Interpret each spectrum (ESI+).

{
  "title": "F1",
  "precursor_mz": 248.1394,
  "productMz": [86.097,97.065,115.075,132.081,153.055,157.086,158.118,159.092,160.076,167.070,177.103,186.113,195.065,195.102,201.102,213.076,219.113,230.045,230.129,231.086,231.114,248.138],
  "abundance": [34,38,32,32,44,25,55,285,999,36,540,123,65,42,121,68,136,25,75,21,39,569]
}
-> Tentatively 3-amino-N-[2-(5-hydroxy-1H-indol-3-yl)ethyl]propanamide, NCCC(=O)NCCc1c[nH]c2ccc(O)cc12 or a related isomer (C13H17N3O2, [M+H]+). (p = 0.51). RT 2.6 min.
Possible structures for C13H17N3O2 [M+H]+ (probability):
3-amino-N-[2-(5-hydroxy-1H-indol-3-yl)ethyl]propanamide, NCCC(=O)NCCc1c[nH]c2ccc(O)cc12, p=0.33
something else, p=0.67
Assigned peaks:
159.092: C10H11N2+ (loss of C3H7NO2)
160.076: C10H10NO+ (loss of C3H8N2O)
177.103: C10H13N2O+ (loss of C3H5NO)
201.102: C12H13N2O+ (loss of CH5NO)
219.113: C12H15N2O2+ (loss of CH3N)
230.129: C13H16N3O+ (loss of H2O)
248.138: C13H18N3O2+ precursor

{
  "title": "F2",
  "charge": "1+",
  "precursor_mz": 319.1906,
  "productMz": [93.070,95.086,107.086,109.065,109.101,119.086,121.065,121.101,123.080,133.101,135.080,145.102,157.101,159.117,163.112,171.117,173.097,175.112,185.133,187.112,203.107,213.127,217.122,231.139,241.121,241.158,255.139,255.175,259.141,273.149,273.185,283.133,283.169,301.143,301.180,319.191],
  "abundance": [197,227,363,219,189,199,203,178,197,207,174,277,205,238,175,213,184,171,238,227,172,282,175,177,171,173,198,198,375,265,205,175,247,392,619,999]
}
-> Mass differences fit H2O to 301.180, 2 H2O to 283.169, CH2O2 to 273.185, C2H6O to 273.149. By mass alone: 171.117 C13H15+, 163.112 C11H15O+, 159.117 C12H15+, 157.101 C12H13+, 135.080 C9H11O+, 123.080 C8H11O+, 121.101 C9H13+, 121.065 C8H9O+, 119.086 C9H11+, 109.101 C8H13+, 109.065 C7H9O+, 107.086 C8H11+, 95.086 C7H11+, 93.070 C7H9+. RT 8.1 min.

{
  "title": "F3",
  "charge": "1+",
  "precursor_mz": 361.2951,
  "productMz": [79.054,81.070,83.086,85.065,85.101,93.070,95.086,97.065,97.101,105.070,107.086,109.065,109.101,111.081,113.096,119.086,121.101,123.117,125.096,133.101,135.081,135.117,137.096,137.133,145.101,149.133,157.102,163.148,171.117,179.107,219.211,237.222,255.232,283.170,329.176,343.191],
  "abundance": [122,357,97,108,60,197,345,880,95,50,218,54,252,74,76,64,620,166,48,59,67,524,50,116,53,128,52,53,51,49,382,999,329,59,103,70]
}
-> Ion formula probably C20H41O5+. (p = 0.75). RT 9.5 min.
Assigned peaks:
79.054: C6H7+
81.070: C6H9+
83.086: C6H11+
85.065: C5H9O+
85.101: C6H13+
93.070: C7H9+
95.086: C7H11+
97.065: C6H9O+
97.101: C7H13+
105.070: C8H9+
107.086: C8H11+
109.065: C7H9O+
109.101: C8H13+
111.081: C7H11O+
113.096: C7H13O+
119.086: C9H11+
121.101: C9H13+
123.117: C9H15+
125.096: C8H13O+
135.081: C9H11O+
135.117: C10H15+
137.096: C9H13O+
137.133: C10H17+
149.133: C11H17+
157.102: C12H13+
163.148: C12H19+ (loss of C8H22O5)
171.117: C13H15+ (loss of C7H26O5)
179.107: C11H15O2+ (loss of C9H26O3)
255.232: C16H31O2+ (loss of C4H10O3)

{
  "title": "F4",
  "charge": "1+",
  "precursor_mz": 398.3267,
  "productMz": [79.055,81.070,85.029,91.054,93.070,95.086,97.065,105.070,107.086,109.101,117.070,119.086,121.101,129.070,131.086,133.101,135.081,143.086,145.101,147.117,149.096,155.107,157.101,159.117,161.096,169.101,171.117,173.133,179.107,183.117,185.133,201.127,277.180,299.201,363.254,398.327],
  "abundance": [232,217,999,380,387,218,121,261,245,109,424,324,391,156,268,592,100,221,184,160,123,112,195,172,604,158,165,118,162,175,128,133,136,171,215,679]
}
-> Ion formula probably C23H44NO4+. (p = 0.54). RT 9.7 min.
Assigned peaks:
79.055: C6H7+
81.070: C6H9+
85.029: C4H5O2+
91.054: C7H7+
93.070: C7H9+
95.086: C7H11+
97.065: C6H9O+
105.070: C8H9+
107.086: C8H11+
109.101: C8H13+
117.070: C9H9+
119.086: C9H11+
121.101: C9H13+
129.070: C10H9+
131.086: C10H11+
135.081: C9H11O+
143.086: C11H11+
147.117: C11H15+
149.096: C10H13O+
155.107: C9H15O2+
157.101: C12H13+
159.117: C12H15+
161.096: C11H13O+
169.101: C13H13+
171.117: C13H15+
173.133: C13H17+
179.107: C11H15O2+
183.117: C14H15+
185.133: C14H17+
201.127: C14H17O+ (loss of C9H27NO3)
398.327: C23H44NO4+ precursor

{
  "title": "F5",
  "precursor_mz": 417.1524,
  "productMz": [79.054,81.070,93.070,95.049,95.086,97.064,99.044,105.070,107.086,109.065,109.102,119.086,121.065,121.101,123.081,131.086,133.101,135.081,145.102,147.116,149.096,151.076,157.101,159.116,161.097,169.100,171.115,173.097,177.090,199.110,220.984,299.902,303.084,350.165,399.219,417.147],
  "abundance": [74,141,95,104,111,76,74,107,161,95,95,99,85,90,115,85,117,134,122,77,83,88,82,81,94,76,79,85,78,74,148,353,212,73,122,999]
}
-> By mass alone: 157.101 C12H13+, 151.076 C9H11O2+, 149.096 C10H13O+, 135.081 C9H11O+, 131.086 C10H11+, 123.081 C8H11O+, 121.101 C9H13+, 121.065 C8H9O+, 119.086 C9H11+, 109.102 C8H13+, 109.065 C7H9O+, 107.086 C8H11+, 105.070 C8H9+, 95.086 C7H11+, 95.049 C6H7O+, 93.070 C7H9+, 81.070 C6H9+, 79.054 C6H7+. RT 8.3 min.

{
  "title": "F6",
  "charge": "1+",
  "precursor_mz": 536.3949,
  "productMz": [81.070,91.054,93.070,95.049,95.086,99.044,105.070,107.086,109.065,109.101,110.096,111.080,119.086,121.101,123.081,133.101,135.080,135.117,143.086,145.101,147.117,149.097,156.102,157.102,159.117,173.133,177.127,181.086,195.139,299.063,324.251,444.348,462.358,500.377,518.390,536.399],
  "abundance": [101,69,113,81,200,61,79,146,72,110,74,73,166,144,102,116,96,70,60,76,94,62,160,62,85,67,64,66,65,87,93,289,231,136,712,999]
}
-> By mass alone: 173.133 C13H17+, 159.117 C12H15+, 157.102 C12H13+, 156.102 C8H14NO2+, 149.097 C10H13O+, 147.117 C11H15+, 143.086 C11H11+, 135.117 C10H15+, 135.080 C9H11O+, 123.081 C8H11O+, 121.101 C9H13+, 119.086 C9H11+, 111.080 C7H11O+, 110.096 C7H12N+, 109.101 C8H13+, 109.065 C7H9O+, 107.086 C8H11+, 105.070 C8H9+, 99.044 C5H7O2+, 95.086 C7H11+, 95.049 C6H7O+, 93.070 C7H9+, 91.054 C7H7+, 81.070 C6H9+. RT 8.8 min.

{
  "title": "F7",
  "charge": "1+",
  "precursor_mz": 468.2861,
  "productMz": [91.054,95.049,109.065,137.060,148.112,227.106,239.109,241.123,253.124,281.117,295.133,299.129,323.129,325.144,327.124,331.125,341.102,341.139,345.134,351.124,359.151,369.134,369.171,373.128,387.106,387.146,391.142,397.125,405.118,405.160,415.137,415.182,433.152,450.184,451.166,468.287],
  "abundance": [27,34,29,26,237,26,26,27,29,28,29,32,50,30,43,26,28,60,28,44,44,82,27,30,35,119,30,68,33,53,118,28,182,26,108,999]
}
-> By mass alone: 148.112 C10H14N+, 109.065 C7H9O+, 95.049 C6H7O+, 91.054 C7H7+. RT 4.0 min.

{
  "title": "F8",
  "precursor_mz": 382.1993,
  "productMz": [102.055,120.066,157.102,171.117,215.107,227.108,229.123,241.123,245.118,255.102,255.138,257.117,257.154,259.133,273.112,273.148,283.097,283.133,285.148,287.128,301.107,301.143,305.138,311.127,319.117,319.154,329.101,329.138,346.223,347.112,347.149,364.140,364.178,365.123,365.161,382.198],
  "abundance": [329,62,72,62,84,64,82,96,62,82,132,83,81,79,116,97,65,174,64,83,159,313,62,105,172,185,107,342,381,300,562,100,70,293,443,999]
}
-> Reads as metal adduct ion. (p = 0.63). RT 4.6 min.

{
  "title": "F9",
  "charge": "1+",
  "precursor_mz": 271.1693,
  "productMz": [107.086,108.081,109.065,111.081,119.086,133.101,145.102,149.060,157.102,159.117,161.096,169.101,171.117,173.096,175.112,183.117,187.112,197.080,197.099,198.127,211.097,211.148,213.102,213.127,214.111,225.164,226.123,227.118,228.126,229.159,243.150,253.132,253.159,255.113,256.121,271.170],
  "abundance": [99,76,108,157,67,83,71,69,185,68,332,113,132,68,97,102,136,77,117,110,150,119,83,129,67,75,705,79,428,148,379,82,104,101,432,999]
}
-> The ion is C18H23O2+. RT 9.1 min.

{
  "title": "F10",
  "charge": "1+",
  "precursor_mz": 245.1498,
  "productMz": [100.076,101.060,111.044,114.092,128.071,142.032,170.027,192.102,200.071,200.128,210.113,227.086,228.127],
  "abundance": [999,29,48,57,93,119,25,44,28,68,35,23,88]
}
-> Likely formula C11H20N2O4 ([M+H]+, ion C11H21N2O4+). (p = 0.76). RT 2.3 min.
Assigned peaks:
100.076: C5H10NO+ (loss of C6H11NO3)
111.044: C6H7O2+ (loss of C5H14N2O2)
114.092: C6H12NO+ (loss of C5H9NO3)
128.071: C6H10NO2+ (loss of C5H11NO2)
192.102: C11H14NO2+ (loss of 2 H2O + NH3)
200.128: C10H18NO3+ (loss of CH3NO)

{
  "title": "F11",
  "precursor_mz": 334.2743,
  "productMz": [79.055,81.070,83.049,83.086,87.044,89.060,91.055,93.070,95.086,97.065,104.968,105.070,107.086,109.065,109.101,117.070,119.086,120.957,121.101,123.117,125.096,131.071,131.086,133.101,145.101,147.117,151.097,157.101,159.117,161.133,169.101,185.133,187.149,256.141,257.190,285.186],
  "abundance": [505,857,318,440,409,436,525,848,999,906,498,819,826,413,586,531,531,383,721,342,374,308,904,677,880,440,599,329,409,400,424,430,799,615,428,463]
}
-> Likely formula C21H32O2 ([M+NH4]+, ion C21H36NO2+). (p = 0.83). RT 10.6 min.
Assigned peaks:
79.055: C6H7+
81.070: C6H9+
83.049: C5H7O+
83.086: C6H11+
87.044: C4H7O2+
91.055: C7H7+
93.070: C7H9+
95.086: C7H11+
97.065: C6H9O+
105.070: C8H9+
107.086: C8H11+
109.065: C7H9O+
109.101: C8H13+
117.070: C9H9+
119.086: C9H11+
121.101: C9H13+
123.117: C9H15+
125.096: C8H13O+
131.086: C10H11+
147.117: C11H15+ (loss of C10H21NO2)
157.101: C12H13+ (loss of C9H23NO2)
159.117: C12H15+ (loss of C9H21NO2)
161.133: C12H17+ (loss of C9H19NO2)
169.101: C13H13+ (loss of C8H23NO2)
187.149: C14H19+ (loss of C7H17NO2)
257.190: C18H25O+ (loss of C3H11NO)

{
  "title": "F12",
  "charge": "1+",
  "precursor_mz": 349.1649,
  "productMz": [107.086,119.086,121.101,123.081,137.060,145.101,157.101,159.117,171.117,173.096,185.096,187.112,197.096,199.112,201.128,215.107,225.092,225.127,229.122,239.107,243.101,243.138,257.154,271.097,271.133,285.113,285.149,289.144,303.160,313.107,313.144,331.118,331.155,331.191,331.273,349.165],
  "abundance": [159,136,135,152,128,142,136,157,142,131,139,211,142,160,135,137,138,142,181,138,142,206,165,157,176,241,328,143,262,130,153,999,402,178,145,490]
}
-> Likely formula C19H24O6 ([M+H]+, ion C19H25O6+). (p = 0.85). RT 6.2 min.
Assigned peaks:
107.086: C8H11+
119.086: C9H11+
121.101: C9H13+
123.081: C8H11O+
137.060: C8H9O2+
157.101: C12H13+ (loss of C7H12O6)
159.117: C12H15+ (loss of C7H10O6)
171.117: C13H15+ (loss of C6H10O6)
173.096: C12H13O+ (loss of C7H12O5)
185.096: C13H13O+ (loss of C6H12O5)
187.112: C13H15O+ (loss of C6H10O5)
197.096: C14H13O+ (loss of C5H12O5)
199.112: C14H15O+ (loss of C5H10O5)
201.128: C14H17O+ (loss of C5H8O5)
215.107: C14H15O2+ (loss of C5H10O4)
225.127: C16H17O+ (loss of C3H8O5)
229.122: C15H17O2+ (loss of C4H8O4)
239.107: C16H15O2+ (loss of C3H10O4)
243.101: C15H15O3+ (loss of C4H10O3)
243.138: C16H19O2+ (loss of C3H6O4)
257.154: C17H21O2+ (loss of C2H4O4)
271.097: C16H15O4+ (loss of C3H10O2)
271.133: C17H19O3+ (loss of C2H6O3)
285.113: C17H17O4+ (loss of C2H8O2)
285.149: C18H21O3+ (loss of CH2O2 + H2O)
289.144: C17H21O4+ (loss of C2H4O2)
303.160: C18H23O4+ (loss of CH2O2)
313.144: C19H21O4+ (loss of 2 H2O)
331.155: C19H23O5+ (loss of H2O)
349.165: C19H25O6+ precursor

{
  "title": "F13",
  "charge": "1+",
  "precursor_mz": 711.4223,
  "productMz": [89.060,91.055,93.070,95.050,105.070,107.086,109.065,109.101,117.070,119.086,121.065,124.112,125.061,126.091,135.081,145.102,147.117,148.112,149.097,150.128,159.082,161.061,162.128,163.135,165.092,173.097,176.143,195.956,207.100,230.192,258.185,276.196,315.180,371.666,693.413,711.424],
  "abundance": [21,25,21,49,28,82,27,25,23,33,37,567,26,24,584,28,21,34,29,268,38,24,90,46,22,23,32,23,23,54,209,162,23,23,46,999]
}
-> Tentative formulas, best first: C40H59N2O9+, score 0.65. The first would be C40H58N2O9 as [M+H]+. If C40H59N2O9+: main product ions: 693.413 C40H57N2O8+, 276.196 C17H26NO2+, 258.185 C17H24NO+, 176.143 C12H18N+, 162.128 C11H16N+, 150.128 C10H16N+, 149.097 C10H13O+, 148.112 C10H14N+, 135.081 C9H11O+, 126.091 C7H12NO+, 125.061 C7H9O2+, 124.112 C8H14N+, 121.065 C8H9O+, 119.086 C9H11+, 109.101 C8H13+, 109.065 C7H9O+, 107.086 C8H11+, 105.070 C8H9+, 95.050 C6H7O+, 91.055 C7H7+. RT 6.9 min.

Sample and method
Source given for the study: Ocean Environmental Samples
Instrument: Q Exactive
Study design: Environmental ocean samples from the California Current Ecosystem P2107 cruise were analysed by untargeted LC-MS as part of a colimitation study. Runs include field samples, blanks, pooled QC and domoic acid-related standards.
Sample metadata: method: Q Exactive
Data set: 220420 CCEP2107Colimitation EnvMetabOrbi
Keywords: Ocean
